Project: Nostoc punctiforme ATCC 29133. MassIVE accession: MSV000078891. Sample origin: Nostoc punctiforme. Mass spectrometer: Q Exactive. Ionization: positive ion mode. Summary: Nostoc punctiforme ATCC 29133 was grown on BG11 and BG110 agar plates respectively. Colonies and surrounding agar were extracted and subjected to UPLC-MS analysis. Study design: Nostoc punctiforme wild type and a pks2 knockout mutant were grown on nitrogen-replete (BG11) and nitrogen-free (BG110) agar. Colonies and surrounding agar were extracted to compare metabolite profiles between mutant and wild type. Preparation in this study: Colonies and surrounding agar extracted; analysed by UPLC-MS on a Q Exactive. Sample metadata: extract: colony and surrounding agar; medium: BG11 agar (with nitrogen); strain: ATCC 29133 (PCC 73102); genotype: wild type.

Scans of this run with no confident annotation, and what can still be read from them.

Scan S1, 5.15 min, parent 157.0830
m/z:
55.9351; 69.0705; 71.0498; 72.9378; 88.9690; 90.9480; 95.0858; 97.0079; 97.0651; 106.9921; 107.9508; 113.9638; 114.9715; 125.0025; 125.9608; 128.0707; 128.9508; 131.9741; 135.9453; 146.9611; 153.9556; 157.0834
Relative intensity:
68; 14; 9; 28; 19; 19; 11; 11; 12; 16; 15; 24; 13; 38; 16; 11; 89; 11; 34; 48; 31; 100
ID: By mass alone: 128.0707 C6H10NO2+.

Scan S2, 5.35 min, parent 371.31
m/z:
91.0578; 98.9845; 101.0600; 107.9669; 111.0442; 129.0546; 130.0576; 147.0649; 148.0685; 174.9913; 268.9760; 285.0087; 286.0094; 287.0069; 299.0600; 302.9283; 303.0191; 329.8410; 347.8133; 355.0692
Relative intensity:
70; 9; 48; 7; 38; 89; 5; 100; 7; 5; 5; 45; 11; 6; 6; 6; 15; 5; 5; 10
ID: By mass alone: 129.0546 C6H9O3+, 111.0442 C6H7O2+, 101.0600 C5H9O2+.

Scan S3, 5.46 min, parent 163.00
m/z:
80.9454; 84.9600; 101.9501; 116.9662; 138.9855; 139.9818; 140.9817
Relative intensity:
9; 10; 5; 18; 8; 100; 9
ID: Reads as inorganic or metal-containing ion.

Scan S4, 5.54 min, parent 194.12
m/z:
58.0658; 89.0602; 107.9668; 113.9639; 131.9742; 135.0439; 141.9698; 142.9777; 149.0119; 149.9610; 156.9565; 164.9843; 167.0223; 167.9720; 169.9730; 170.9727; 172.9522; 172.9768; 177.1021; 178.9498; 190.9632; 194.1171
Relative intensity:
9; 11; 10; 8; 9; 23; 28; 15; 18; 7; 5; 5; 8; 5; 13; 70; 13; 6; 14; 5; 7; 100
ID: By mass alone: 89.0602 C4H9O2+, 58.0658 C3H8N+.

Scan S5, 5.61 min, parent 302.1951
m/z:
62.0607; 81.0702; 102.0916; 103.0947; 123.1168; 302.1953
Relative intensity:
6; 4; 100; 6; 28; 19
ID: By mass alone: 123.1168 C9H15+, 102.0916 C5H12NO+, 62.0607 C2H8NO+.

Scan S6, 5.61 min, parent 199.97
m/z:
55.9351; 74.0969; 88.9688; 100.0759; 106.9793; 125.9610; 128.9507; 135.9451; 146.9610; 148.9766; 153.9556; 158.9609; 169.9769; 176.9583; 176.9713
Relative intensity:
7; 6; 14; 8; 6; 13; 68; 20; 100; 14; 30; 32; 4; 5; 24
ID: Reads as inorganic or metal-containing ion.

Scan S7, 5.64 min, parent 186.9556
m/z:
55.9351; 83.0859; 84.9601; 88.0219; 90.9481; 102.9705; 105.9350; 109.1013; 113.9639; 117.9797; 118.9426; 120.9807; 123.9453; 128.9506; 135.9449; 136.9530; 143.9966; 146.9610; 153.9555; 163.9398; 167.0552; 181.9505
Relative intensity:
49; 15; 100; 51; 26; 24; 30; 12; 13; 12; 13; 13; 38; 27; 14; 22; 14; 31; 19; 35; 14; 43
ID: Reads as inorganic or metal-containing ion.

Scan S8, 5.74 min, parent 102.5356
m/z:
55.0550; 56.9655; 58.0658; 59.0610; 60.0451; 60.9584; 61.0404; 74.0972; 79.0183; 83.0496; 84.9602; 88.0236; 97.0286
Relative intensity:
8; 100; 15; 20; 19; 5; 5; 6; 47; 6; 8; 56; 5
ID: Unassigned.

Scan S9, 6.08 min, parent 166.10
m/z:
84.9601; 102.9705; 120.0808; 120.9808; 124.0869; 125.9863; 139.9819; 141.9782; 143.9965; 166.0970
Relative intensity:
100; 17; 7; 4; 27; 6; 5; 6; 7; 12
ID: Not annotated.

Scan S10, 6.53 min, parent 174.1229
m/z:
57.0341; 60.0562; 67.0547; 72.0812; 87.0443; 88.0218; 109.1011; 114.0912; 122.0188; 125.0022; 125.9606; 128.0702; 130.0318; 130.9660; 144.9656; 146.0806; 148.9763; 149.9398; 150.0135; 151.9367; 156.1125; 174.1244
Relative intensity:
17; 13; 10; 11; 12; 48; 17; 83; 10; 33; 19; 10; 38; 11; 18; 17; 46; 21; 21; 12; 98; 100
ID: By mass alone: 114.0912 C6H12NO+, 87.0443 C4H7O2+, 72.0812 C4H10N+, 67.0547 C5H7+, 57.0341 C3H5O+.

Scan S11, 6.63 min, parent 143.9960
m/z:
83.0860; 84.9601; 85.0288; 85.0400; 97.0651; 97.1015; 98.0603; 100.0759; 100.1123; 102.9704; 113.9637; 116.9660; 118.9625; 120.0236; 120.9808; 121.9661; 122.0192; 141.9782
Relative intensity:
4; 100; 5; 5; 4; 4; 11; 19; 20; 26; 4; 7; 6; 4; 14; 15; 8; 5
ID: No annotation.

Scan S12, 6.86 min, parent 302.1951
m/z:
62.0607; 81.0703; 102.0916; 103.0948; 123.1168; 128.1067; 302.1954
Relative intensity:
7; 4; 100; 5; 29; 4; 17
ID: By mass alone: 123.1168 C9H15+, 102.0916 C5H12NO+, 62.0607 C2H8NO+.

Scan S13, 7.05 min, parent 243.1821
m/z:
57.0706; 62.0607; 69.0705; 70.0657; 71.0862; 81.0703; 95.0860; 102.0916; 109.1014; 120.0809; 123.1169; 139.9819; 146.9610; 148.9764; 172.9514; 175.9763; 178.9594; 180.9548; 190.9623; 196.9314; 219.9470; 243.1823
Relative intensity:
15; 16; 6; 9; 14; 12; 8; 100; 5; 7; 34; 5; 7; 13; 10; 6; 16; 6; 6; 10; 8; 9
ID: By mass alone: 123.1169 C9H15+, 120.0809 C8H10N+, 109.1014 C8H13+, 102.0916 C5H12NO+, 95.0860 C7H11+, 81.0703 C6H9+, 71.0862 C5H11+, 70.0657 C4H8N+, 69.0705 C5H9+, 62.0607 C2H8NO+, 57.0706 C4H9+.

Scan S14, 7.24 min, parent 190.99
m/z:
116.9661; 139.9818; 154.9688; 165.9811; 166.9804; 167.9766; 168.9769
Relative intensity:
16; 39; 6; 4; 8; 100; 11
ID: Reads as inorganic or metal-containing ion.

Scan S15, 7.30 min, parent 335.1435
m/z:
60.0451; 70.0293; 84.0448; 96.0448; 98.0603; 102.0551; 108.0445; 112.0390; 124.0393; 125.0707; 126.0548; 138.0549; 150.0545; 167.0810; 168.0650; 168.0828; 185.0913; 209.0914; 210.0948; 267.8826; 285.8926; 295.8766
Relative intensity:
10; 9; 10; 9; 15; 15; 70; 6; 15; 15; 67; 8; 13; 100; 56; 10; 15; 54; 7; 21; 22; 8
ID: By mass alone: 124.0393 C6H6NO2+, 112.0390 C5H6NO2+, 108.0445 C6H6NO+, 102.0551 C4H8NO2+, 98.0603 C5H8NO+, 96.0448 C5H6NO+, 84.0448 C4H6NO+, 70.0293 C3H4NO+, 60.0451 C2H6NO+.

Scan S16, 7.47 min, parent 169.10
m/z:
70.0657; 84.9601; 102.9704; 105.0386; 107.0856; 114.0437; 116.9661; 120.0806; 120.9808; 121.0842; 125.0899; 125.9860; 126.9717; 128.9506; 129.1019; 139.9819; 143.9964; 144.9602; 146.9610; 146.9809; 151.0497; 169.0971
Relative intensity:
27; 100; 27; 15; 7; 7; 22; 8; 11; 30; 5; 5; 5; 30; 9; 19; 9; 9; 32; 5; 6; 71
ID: By mass alone: 107.0856 C8H11+.

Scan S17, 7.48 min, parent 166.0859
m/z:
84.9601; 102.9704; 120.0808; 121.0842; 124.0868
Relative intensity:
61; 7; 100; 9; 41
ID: By mass alone: 124.0868 C6H10N3+, 120.0808 C8H10N+.

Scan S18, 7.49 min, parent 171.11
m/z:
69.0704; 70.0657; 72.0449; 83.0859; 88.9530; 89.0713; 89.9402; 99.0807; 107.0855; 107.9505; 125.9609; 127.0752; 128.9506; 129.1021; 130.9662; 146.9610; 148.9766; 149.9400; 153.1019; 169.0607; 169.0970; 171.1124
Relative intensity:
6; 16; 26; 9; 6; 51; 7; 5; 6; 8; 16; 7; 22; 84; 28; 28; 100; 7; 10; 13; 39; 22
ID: By mass alone: 89.0713 C3H9N2O+.

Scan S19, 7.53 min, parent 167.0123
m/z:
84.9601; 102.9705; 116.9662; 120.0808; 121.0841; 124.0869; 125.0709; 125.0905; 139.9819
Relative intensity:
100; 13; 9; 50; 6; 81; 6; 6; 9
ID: Reads as inorganic or metal-containing ion.

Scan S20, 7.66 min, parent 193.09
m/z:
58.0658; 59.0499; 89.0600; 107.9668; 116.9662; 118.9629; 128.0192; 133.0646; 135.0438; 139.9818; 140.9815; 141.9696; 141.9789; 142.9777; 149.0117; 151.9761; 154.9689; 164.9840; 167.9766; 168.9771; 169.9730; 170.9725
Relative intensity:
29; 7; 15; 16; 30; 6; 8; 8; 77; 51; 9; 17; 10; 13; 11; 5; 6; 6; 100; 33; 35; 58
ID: By mass alone: 89.0600 C4H9O2+.

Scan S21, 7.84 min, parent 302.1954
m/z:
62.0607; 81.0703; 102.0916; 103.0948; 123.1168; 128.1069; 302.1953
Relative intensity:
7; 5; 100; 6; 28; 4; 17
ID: By mass alone: 123.1168 C9H15+, 102.0916 C5H12NO+, 62.0607 C2H8NO+.

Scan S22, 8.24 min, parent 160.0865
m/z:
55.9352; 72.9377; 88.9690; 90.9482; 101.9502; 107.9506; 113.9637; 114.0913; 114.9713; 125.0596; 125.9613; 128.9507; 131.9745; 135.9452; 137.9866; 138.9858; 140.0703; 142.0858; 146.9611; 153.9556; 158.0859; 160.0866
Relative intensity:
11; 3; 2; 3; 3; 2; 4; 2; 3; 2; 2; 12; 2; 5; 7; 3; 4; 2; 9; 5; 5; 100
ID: Not annotated.
